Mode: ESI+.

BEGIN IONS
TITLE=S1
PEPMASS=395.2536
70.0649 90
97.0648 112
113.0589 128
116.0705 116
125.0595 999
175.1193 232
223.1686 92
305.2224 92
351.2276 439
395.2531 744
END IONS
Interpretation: Formula candidates: C21H35N2O5+, score 0.84. If right, neutral C21H34N2O5, [M+H]+. If C21H35N2O5+: fragments: 351.2276 C19H31N2O4+, 305.2224 C18H29N2O2+, 223.1686 C14H23O2+, 125.0595 C7H9O2+, 116.0705 C5H10NO2+, 113.0589 C6H9O2+, 97.0648 C6H9O+, 70.0649 C4H8N+. RT 511 s.

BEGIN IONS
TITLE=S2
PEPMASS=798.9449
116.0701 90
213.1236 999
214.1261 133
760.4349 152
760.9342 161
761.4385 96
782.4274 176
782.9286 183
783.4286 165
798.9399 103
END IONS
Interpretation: Fragments with one fitting formula: 116.0701 C5H10NO2+. RT 522 s.

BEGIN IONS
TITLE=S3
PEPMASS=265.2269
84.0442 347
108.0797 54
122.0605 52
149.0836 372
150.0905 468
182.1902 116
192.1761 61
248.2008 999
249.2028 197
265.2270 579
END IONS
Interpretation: Precursor loses NH3 to 248.2008. Fragments with one fitting formula: 122.0605 C7H8NO+, 84.0442 C4H6NO+. RT 498 s.

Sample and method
Source: Burkholderia
Acquired on: impact
Preparation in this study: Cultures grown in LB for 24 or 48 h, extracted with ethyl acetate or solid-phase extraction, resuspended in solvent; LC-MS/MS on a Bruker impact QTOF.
Time: 48 h
Strain: Burkholderia multivorans CF-1
Medium: LB
Extract: solid-phase extraction
Study: Burkholderia trimethoprim LB
Tags: Burkholderia, Trimethoprim
MassIVE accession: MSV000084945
